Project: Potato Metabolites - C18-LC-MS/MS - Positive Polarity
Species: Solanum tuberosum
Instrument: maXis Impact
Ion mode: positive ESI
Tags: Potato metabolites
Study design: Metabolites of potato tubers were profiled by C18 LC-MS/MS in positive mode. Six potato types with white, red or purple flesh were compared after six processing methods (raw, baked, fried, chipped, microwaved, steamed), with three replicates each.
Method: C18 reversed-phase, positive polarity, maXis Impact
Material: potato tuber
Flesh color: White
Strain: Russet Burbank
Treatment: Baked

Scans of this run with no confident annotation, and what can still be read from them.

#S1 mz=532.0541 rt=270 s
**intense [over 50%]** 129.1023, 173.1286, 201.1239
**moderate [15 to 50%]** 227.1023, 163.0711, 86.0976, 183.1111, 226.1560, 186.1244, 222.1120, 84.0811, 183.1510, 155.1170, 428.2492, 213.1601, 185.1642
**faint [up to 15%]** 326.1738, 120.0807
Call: Fragments with one fitting formula: 84.0811 C5H10N+. Commonly read as 84.0811 (lysine or pipecolate immonium), though other structures fit.

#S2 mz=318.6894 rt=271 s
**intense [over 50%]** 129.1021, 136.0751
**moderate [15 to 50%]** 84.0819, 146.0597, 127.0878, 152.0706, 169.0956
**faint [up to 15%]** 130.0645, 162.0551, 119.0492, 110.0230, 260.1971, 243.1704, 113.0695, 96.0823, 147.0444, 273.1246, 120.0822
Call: Fragments with one fitting formula: 110.0230 C5H4NO2+.

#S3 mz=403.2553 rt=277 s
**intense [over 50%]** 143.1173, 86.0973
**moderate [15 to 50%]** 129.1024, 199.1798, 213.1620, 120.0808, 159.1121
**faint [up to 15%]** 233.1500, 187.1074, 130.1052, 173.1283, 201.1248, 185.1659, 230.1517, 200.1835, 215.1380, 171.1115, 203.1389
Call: Ion C18H35N4O6+, likely [M+H]+ of C18H34N4O6; structure open. This scan alone may not settle the call. Estimated probability 0.87.
Peak assignments: m/z 86.0973 C5H12N+; m/z 143.1173 C7H15N2O+; m/z 159.1121 C7H15N2O2+; m/z 173.1283 C8H17N2O2+; m/z 185.1659 C10H21N2O+; m/z 187.1074 C8H15N2O3+; m/z 199.1798 C11H23N2O+; m/z 203.1389 C9H19N2O3+; m/z 215.1380 C10H19N2O3+; m/z 233.1500 C10H21N2O4+

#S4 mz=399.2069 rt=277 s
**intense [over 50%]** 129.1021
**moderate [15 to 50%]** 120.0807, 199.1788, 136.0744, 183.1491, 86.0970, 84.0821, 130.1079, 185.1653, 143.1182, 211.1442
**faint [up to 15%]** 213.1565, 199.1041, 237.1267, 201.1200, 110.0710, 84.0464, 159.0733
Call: Fragments with one fitting formula: 86.0970 C5H12N+. Commonly read as 86.0970 (leucine or isoleucine immonium), though other structures fit.

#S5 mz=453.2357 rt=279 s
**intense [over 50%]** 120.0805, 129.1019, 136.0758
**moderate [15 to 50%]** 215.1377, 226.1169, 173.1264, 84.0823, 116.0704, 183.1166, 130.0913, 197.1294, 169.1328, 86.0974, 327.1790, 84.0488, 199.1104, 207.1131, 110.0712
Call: Tentative composition C21H33N4O7+. Estimated probability 0.50.
Peak assignments: m/z 86.0974 C5H12N+; m/z 110.0712 C5H8N3+; m/z 116.0704 C5H10NO2+; m/z 136.0758 C8H10NO+; m/z 169.1328 C9H17N2O+; m/z 183.1166 C14H15+; m/z 197.1294 C10H17N2O2+; m/z 207.1131 C11H15N2O2+; m/z 215.1377 C10H19N2O3+; m/z 226.1169 C10H16N3O3+

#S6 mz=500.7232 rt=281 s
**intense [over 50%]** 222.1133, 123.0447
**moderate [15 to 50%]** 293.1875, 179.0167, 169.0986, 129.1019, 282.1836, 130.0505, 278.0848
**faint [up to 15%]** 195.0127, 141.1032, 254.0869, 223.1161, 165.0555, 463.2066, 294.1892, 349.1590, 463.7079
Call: Fragments with one fitting formula: 141.1032 C7H13N2O+, 130.0505 C5H8NO3+, 123.0447 C7H7O2+.

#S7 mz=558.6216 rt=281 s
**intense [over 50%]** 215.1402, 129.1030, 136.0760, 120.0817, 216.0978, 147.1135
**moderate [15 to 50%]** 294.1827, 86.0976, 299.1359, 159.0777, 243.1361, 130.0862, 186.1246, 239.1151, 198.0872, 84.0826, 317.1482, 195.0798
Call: Unassigned.

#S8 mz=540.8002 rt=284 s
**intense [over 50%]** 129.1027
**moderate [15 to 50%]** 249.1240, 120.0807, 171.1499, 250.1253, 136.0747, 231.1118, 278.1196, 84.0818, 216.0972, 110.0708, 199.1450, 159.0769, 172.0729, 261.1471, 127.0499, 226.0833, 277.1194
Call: Fragments with one fitting formula: 171.1499 C9H19N2O+, 127.0499 C5H7N2O2+, 84.0818 C5H10N+. Commonly read as 84.0818 (lysine or pipecolate immonium), though other structures fit.

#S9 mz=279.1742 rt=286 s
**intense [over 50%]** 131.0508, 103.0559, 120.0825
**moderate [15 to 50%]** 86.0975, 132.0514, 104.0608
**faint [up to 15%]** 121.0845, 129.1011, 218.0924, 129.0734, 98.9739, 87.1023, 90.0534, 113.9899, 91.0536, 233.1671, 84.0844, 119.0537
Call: Fragments with one fitting formula: 91.0536 C7H7+, 86.0975 C5H12N+. Commonly read as 86.0975 (leucine or isoleucine immonium), though other structures fit.

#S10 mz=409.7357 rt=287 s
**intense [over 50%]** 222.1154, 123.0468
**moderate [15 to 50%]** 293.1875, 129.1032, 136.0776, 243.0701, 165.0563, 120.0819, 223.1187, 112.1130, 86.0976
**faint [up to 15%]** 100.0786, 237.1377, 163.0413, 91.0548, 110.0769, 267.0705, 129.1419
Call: Fragments with one fitting formula: 112.1130 C7H14N+, 91.0548 C7H7+.

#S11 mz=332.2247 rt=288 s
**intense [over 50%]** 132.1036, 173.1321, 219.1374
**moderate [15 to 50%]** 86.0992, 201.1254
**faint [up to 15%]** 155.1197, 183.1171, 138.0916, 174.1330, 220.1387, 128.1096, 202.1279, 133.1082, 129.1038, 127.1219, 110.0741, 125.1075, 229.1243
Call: Tentative composition C20H30NO3+. This scan alone may not settle the call.

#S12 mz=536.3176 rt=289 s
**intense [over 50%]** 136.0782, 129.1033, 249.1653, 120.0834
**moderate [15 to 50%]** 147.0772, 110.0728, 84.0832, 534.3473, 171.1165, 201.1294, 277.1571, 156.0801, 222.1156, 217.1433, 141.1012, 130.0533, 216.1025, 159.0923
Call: Fragments with one fitting formula: 171.1165 C13H15+, 156.0801 C11H10N+.

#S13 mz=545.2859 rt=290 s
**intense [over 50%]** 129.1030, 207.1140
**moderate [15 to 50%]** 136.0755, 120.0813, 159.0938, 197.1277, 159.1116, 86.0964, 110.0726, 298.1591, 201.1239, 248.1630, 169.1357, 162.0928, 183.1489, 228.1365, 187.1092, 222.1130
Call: Fragments with one fitting formula: 86.0964 C5H12N+. Commonly read as 86.0964 (leucine or isoleucine immonium), though other structures fit.

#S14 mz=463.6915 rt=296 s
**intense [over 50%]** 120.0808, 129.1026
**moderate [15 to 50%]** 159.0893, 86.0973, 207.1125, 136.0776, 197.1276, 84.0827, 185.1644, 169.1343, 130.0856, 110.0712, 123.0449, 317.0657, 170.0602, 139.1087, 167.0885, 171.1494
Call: Fragments with one fitting formula: 169.1343 C9H17N2O+, 123.0449 C7H7O2+, 86.0973 C5H12N+. Commonly read as 86.0973 (leucine or isoleucine immonium), though other structures fit.

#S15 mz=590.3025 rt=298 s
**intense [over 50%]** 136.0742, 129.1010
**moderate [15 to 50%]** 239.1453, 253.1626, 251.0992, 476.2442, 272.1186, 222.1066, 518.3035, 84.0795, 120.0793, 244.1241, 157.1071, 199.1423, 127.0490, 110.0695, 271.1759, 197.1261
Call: No annotation.
